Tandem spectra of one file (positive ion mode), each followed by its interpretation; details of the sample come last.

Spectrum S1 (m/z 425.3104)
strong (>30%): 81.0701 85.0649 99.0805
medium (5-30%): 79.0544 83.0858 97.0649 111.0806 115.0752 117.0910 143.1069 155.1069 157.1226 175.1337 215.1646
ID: Ion C21H45O8+, likely [M+H]+ of C21H44O8; structure open. Confidence 0.89. Observed at 245 s.
Assigned peaks: m/z 79.0544 C6H7+; m/z 81.0701 C6H9+; m/z 83.0858 C6H11+; m/z 85.0649 C5H9O+; m/z 97.0649 C6H9O+; m/z 99.0805 C6H11O+; m/z 111.0806 C7H11O+; m/z 115.0752 C6H11O2+; m/z 117.0910 C6H13O2+; m/z 143.1069 C8H15O2+; m/z 155.1069 C9H15O2+; m/z 157.1226 C9H17O2+; m/z 175.1337 C9H19O3+; m/z 215.1646 C12H23O3+

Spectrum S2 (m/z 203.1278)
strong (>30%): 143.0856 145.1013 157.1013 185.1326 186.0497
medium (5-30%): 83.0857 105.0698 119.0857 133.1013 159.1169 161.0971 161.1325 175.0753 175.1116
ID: Tentative composition C10H19O4+. This scan alone may not settle the call. Observed at 234 s.

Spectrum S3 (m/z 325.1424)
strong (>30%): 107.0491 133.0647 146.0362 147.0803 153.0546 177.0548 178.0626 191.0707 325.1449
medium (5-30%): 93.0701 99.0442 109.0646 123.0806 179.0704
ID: Tentative composition C20H21O4+. This scan alone may not settle the call. Confidence 0.90. Observed at 242 s.
Assigned peaks: m/z 93.0701 C7H9+; m/z 99.0442 C5H7O2+; m/z 107.0491 C7H7O+; m/z 109.0646 C7H9O+; m/z 123.0806 C8H11O+; m/z 133.0647 C9H9O+; m/z 146.0362 C9H6O2+•; m/z 147.0803 C10H11O+; m/z 153.0546 C8H9O3+; m/z 177.0548 C10H9O3+; m/z 178.0626 C10H10O3+•; m/z 179.0704 C10H11O3+; m/z 191.0707 C11H11O3+; m/z 325.1449 C20H21O4+ precursor

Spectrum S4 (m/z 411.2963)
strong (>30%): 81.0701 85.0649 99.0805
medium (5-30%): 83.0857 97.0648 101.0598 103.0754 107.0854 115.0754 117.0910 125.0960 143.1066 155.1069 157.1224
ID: Tentative composition C20H43O8+. This scan alone may not settle the call. Confidence 0.57. Observed at 233 s.
Assigned peaks: m/z 81.0701 C6H9+; m/z 83.0857 C6H11+; m/z 85.0649 C5H9O+; m/z 97.0648 C6H9O+; m/z 99.0805 C6H11O+; m/z 101.0598 C5H9O2+; m/z 103.0754 C5H11O2+; m/z 107.0854 C8H11+; m/z 115.0754 C6H11O2+; m/z 117.0910 C6H13O2+; m/z 125.0960 C8H13O+; m/z 143.1066 C8H15O2+; m/z 155.1069 C9H15O2+; m/z 157.1224 C9H17O2+

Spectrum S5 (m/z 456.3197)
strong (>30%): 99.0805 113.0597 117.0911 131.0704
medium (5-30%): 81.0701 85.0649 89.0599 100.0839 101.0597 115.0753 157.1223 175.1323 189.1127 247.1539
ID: Fragments with one fitting formula: 157.1223 C9H17O2+, 131.0704 C6H11O3+, 117.0911 C6H13O2+, 115.0753 C6H11O2+, 113.0597 C6H9O2+, 101.0597 C5H9O2+, 99.0805 C6H11O+, 89.0599 C4H9O2+, 85.0649 C5H9O+, 81.0701 C6H9+. Commonly read as 89.0599 (polyethylene glycol unit), though other structures fit. No confident formula. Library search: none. Observed at 234 s.

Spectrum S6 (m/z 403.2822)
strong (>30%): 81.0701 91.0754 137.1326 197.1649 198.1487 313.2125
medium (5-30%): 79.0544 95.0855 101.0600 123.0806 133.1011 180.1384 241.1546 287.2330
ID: Fragments with one fitting formula: 137.1326 C10H17+, 133.1011 C10H13+, 123.0806 C8H11O+, 101.0600 C5H9O2+, 95.0855 C7H11+, 91.0754 C4H11O2+, 81.0701 C6H9+, 79.0544 C6H7+. No confident formula. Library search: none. Observed at 231 s.

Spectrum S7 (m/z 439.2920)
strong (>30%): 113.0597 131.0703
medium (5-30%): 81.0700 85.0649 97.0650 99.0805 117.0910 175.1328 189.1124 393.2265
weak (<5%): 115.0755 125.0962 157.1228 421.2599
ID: Ranked ion formulas (unconfirmed): C22H39N4O5+ 0.58; C21H43O9+ 0.15. The first would be C22H38N4O5 as [M+H]+. Under C22H39N4O5+: peaks explained: 189.1124 C9H17O4+, 175.1328 C9H19O3+, 157.1228 C9H17O2+, 131.0703 C6H11O3+, 125.0962 C8H13O+, 117.0910 C6H13O2+, 115.0755 C6H11O2+, 113.0597 C6H9O2+, 99.0805 C6H11O+, 97.0650 C6H9O+, 85.0649 C5H9O+, 81.0700 C6H9+. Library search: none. Observed at 235 s.

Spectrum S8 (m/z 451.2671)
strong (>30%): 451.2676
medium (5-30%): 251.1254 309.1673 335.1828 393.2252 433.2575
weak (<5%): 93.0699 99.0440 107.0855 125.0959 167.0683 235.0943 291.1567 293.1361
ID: Tentative composition C23H40NaO7+. This spectrum alone may not be enough to confirm it. Confidence 0.69. Observed at 248 s.
Assigned peaks: m/z 93.0699 C7H9+; m/z 99.0440 C5H7O2+; m/z 107.0855 C8H11+; m/z 125.0959 C8H13O+; m/z 167.0683 C7H12NaO3+; m/z 235.0943 C11H16NaO4+; m/z 251.1254 C12H20NaO4+; m/z 291.1567 C15H24NaO4+; m/z 293.1361 C14H22NaO5+; m/z 309.1673 C15H26NaO5+; m/z 335.1828 C17H28NaO5+; m/z 393.2252 C20H34NaO6+ (C3H6O lost); m/z 433.2575 C23H38NaO6+ (H2O lost); m/z 451.2676 C23H40NaO7+ precursor

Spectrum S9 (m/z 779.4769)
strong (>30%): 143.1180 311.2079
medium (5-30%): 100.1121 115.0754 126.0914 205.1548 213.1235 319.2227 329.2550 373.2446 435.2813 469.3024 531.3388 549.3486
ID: Fragments with one fitting formula: 143.1180 C7H15N2O+, 126.0914 C7H12NO+, 115.0754 C6H11O2+, 100.1121 C6H14N+. No confident formula. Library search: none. Observed at 250 s.

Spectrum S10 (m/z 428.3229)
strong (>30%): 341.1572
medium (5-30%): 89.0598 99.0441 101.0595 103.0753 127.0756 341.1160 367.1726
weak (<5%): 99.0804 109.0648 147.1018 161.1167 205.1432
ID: Tentative composition C20H46NO8+. This scan alone may not settle the call. Observed at 233 s.

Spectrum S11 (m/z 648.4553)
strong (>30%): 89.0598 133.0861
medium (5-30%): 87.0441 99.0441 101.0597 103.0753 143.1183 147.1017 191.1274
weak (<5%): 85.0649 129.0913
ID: Ion C30H66NO13+, likely [M+NH4]+ of C30H62O13; structure open. Likely class: Organooxygen compounds. Confidence 0.87. Observed at 236 s.
Assigned peaks: m/z 85.0649 C5H9O+; m/z 87.0441 C4H7O2+; m/z 89.0598 C4H9O2+; m/z 99.0441 C5H7O2+; m/z 101.0597 C5H9O2+; m/z 103.0753 C5H11O2+; m/z 129.0913 C7H13O2+; m/z 133.0861 C6H13O3+; m/z 147.1017 C7H15O3+; m/z 191.1274 C9H19O4+

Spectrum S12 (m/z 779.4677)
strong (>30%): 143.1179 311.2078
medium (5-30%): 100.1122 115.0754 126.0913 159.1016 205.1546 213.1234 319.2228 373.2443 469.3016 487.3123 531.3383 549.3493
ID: Fragments with one fitting formula: 159.1016 C8H15O3+, 143.1179 C7H15N2O+, 126.0913 C7H12NO+, 115.0754 C6H11O2+, 100.1122 C6H14N+. No confident formula. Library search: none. Observed at 248 s.

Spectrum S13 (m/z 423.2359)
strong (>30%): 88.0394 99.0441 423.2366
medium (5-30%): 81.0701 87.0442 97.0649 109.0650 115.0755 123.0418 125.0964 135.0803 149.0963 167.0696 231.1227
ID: Fragments with one fitting formula: 149.0963 C10H13O+, 135.0803 C9H11O+, 125.0964 C8H13O+, 115.0755 C6H11O2+, 109.0650 C7H9O+, 99.0441 C5H7O2+, 97.0649 C6H9O+, 88.0394 C3H6NO2+, 87.0442 C4H7O2+, 81.0701 C6H9+. No confident formula. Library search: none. Observed at 233 s.

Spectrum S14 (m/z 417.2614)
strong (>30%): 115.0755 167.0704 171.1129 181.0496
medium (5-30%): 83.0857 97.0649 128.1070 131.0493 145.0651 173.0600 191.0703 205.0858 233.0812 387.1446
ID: Tentative composition C23H38NaO5+. This ion alone may not settle the call. Confidence 0.74. Observed at 242 s.
Assigned peaks: m/z 83.0857 C6H11+; m/z 97.0649 C6H9O+; m/z 115.0755 C6H11O2+; m/z 131.0493 C9H7O+; m/z 145.0651 C10H9O+; m/z 167.0704 C9H11O3+; m/z 173.0600 C11H9O2+; m/z 181.0496 C9H9O4+; m/z 191.0703 C11H11O3+; m/z 205.0858 C12H13O3+

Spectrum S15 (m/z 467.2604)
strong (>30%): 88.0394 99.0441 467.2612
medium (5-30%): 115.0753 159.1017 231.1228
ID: Tentative composition C23H40NaO8+. This scan alone may not settle the call. Confidence 0.66. Observed at 235 s.
Assigned peaks: m/z 99.0441 C5H7O2+; m/z 115.0753 C6H11O2+; m/z 159.1017 C8H15O3+; m/z 231.1228 C11H19O5+; m/z 467.2612 C23H40NaO8+ precursor

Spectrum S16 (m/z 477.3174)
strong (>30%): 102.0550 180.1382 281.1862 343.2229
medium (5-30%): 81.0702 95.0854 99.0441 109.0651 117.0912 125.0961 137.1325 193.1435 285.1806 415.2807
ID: Fragments with one fitting formula: 137.1325 C10H17+, 125.0961 C8H13O+, 117.0912 C6H13O2+, 109.0651 C7H9O+, 102.0550 C4H8NO2+, 99.0441 C5H7O2+, 95.0854 C7H11+, 81.0702 C6H9+. No confident formula. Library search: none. Observed at 239 s.

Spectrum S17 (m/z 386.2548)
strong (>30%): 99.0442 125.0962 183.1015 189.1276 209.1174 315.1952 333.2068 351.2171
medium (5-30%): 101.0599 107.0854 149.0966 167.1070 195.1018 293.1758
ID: Tentative composition C20H36NO6+. Confidence 0.85. Observed at 242 s.
Assigned peaks: m/z 99.0442 C5H7O2+; m/z 101.0599 C5H9O2+; m/z 107.0854 C8H11+; m/z 125.0962 C8H13O+; m/z 149.0966 C10H13O+; m/z 167.1070 C10H15O2+; m/z 183.1015 C10H15O3+; m/z 189.1276 C13H17O+; m/z 195.1018 C11H15O3+; m/z 209.1174 C12H17O3+; m/z 293.1758 C17H25O4+ (C3H11NO2 lost); m/z 315.1952 C20H27O3+ (H9NO3 lost); m/z 333.2068 C20H29O4+ (2 H2O + NH3 lost); m/z 351.2171 C20H31O5+ (H2O + NH3 lost)

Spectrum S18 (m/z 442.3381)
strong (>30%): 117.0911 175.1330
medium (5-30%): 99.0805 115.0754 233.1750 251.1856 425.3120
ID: Likely PPG (7), CC(O)COC(C)COC(C)COC(C)COC(C)COC(C)COC(C)CO (C21H44O8, [M+NH4]+). Likely class: Organooxygen compounds. Confidence 0.75. Observed at 241 s.
Possible structures for C21H44O8 [M+NH4]+ (probability): PPG (7), CC(O)COC(C)COC(C)COC(C)COC(C)COC(C)COC(C)CO (75%); CC(O)COCC(C)OCC(C)OCC(C)OCC(C)OCC(C)OCC(C)O (4%); not listed (21%)
Assigned peaks: m/z 99.0805 C6H11O+; m/z 115.0754 C6H11O2+; m/z 117.0911 C6H13O2+; m/z 175.1330 C9H19O3+; m/z 233.1750 C12H25O4+; m/z 251.1856 C12H27O5+; m/z 425.3120 C21H45O8+ (NH3 lost)

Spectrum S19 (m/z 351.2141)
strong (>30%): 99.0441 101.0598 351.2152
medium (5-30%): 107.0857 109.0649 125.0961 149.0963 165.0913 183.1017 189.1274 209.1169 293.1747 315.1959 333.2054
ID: Tentative composition C18H32NaO5+. This spectrum alone may not be enough to confirm it. Confidence 0.58. Observed at 242 s.
Assigned peaks: m/z 99.0441 C5H7O2+; m/z 101.0598 C5H9O2+; m/z 107.0857 C8H11+; m/z 109.0649 C7H9O+; m/z 125.0961 C8H13O+; m/z 149.0963 C10H13O+; m/z 165.0913 C10H13O2+; m/z 183.1017 C10H15O3+; m/z 189.1274 C13H17O+; m/z 209.1169 C12H17O3+; m/z 351.2152 C18H32NaO5+ precursor

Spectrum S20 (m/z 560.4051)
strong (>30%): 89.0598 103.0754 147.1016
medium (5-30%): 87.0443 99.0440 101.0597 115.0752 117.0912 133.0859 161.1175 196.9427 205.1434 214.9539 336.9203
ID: Fragments with one fitting formula: 161.1175 C8H17O3+, 147.1016 C7H15O3+, 133.0859 C6H13O3+, 117.0912 C6H13O2+, 115.0752 C6H11O2+, 103.0754 C5H11O2+, 101.0597 C5H9O2+, 99.0440 C5H7O2+, 89.0598 C4H9O2+, 87.0443 C4H7O2+. Commonly read as 133.0859 (polyethylene glycol unit), 89.0598 (polyethylene glycol unit), though other structures fit. Ranked ion formulas (unconfirmed): C30H59NO6P+ 0.20. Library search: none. Observed at 230 s.

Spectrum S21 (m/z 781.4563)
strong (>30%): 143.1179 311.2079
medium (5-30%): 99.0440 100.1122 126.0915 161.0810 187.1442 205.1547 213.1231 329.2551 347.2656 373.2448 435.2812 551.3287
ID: Fragments with one fitting formula: 161.0810 C7H13O4+, 143.1179 C7H15N2O+, 126.0915 C7H12NO+, 100.1122 C6H14N+, 99.0440 C5H7O2+. No confident formula. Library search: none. Observed at 234 s.

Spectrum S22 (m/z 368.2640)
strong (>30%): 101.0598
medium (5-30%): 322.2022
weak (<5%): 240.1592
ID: Ion C17H38NO7+, likely [M+NH4]+ of C17H34O7; structure open. This scan alone may not settle the call. Confidence 0.90. Observed at 243 s.
Possible structures for C17H34O7 [M+NH4]+ (probability): CC(=O)OCC(C)OCC(C)OCC(C)OCC(C)OCC(C)O (in silico) (6%); CC(=O)OCCCOCCCOCCCOCCCOCCCO (in silico) (4%); CC(=O)OC(C)COC(C)COC(C)COC(C)COC(C)CO (in silico) (3%); not listed (87%)
Assigned peaks: m/z 101.0598 C5H9O2+

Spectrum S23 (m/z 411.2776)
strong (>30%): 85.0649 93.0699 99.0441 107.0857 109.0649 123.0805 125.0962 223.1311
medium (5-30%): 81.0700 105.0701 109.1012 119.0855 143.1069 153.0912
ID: Fragments with one fitting formula: 143.1069 C8H15O2+, 125.0962 C8H13O+, 123.0805 C8H11O+, 119.0855 C9H11+, 109.1012 C8H13+, 109.0649 C7H9O+, 107.0857 C8H11+, 105.0701 C8H9+, 99.0441 C5H7O2+, 93.0699 C7H9+, 85.0649 C5H9O+, 81.0700 C6H9+. No confident formula. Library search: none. Observed at 243 s.

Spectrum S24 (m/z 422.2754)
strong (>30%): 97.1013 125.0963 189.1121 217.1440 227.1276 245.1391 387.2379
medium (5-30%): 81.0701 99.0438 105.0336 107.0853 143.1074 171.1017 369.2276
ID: Mass differences fit H2O + NH3 to 387.2379. Ranked ion formulas (unconfirmed): C20H40NO8+ 0.80. Under C20H40NO8+: main product ions: 387.2379 C20H35O7+, 369.2276 C20H33O6+, 245.1391 C12H21O5+, 227.1276 C12H19O4+, 217.1440 C11H21O4+, 189.1121 C9H17O4+, 171.1017 C9H15O3+, 143.1074 C8H15O2+, 125.0963 C8H13O+, 107.0853 C8H11+, 105.0336 C7H5O+, 99.0438 C5H7O2+, 97.1013 C7H13+, 81.0701 C6H9+. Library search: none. Observed at 248 s.

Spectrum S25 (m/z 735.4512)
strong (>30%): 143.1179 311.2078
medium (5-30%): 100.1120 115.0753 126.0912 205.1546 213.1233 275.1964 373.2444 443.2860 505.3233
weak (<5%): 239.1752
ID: Fragments with one fitting formula: 143.1179 C7H15N2O+, 126.0912 C7H12NO+, 115.0753 C6H11O2+, 100.1120 C6H14N+. No confident formula. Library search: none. Observed at 247 s.

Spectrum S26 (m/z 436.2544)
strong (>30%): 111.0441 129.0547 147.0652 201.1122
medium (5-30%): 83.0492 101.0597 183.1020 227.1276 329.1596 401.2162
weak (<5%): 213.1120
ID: Likely (AA-BD)2 linear, O=C(O)CCCCC(=O)OCCCCOC(=O)CCCCC(=O)OCCCCO (C20H34O9, [M+NH4]+). Likely class: Hydroxy acids and derivatives. Confidence 0.81. Observed at 246 s.
Possible structures for C20H34O9 [M+NH4]+ (probability): (AA-BD)2 linear, O=C(O)CCCCC(=O)OCCCCOC(=O)CCCCC(=O)OCCCCO (81%); not listed (19%)
Assigned peaks: m/z 83.0492 C5H7O+; m/z 101.0597 C5H9O2+ (*CCCCC(=O)O); m/z 111.0441 C6H7O2+; m/z 129.0547 C6H9O3+; m/z 147.0652 C6H11O4+ (*OC(=O)CCCCC(=O)O); m/z 183.1020 C10H15O3+; m/z 201.1122 C10H17O4+; m/z 213.1120 C11H17O4+; m/z 227.1276 C12H19O4+; m/z 401.2162 C20H33O8+ (H2O + NH3 lost)

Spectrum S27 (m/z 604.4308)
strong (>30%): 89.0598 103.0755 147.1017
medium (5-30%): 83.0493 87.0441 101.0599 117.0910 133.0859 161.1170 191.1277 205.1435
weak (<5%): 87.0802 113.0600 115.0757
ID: Fragments with one fitting formula: 161.1170 C8H17O3+, 147.1017 C7H15O3+, 133.0859 C6H13O3+, 117.0910 C6H13O2+, 103.0755 C5H11O2+, 101.0599 C5H9O2+, 89.0598 C4H9O2+, 87.0441 C4H7O2+, 83.0493 C5H7O+. Commonly read as 133.0859 (polyethylene glycol unit), 89.0598 (polyethylene glycol unit), though other structures fit. No confident formula. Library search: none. Observed at 232 s.

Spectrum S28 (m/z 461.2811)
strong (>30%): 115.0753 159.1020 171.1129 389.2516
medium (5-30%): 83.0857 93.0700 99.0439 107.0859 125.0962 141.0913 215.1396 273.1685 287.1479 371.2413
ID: Fragments with one fitting formula: 171.1129 C8H15N2O2+, 159.1020 C8H15O3+, 141.0913 C8H13O2+, 125.0962 C8H13O+, 115.0753 C6H11O2+, 107.0859 C8H11+, 99.0439 C5H7O2+, 93.0700 C7H9+, 83.0857 C6H11+. No confident formula. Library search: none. Observed at 244 s.

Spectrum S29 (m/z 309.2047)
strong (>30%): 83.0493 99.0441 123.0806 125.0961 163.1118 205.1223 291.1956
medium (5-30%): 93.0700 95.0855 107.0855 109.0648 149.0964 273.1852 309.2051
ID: Tentative composition C18H29O4+. This scan alone may not settle the call. Confidence 0.85. Observed at 233 s.
Assigned peaks: m/z 83.0493 C5H7O+; m/z 93.0700 C7H9+; m/z 95.0855 C7H11+; m/z 99.0441 C5H7O2+; m/z 107.0855 C8H11+; m/z 109.0648 C7H9O+; m/z 123.0806 C8H11O+; m/z 125.0961 C8H13O+; m/z 149.0964 C10H13O+; m/z 163.1118 C11H15O+; m/z 205.1223 C13H17O2+; m/z 273.1852 C18H25O2+ (2 H2O lost); m/z 291.1956 C18H27O3+ (H2O lost); m/z 309.2051 C18H29O4+ precursor

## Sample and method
Species named by the depositors: Homo sapiens
Mass spectrometer: Q Exactive
Preparation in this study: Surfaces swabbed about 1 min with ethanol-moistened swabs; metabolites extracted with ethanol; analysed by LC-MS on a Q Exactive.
Material: surface swab
Setting: house
Extract: ethanol
Project: Homechem LCMS data
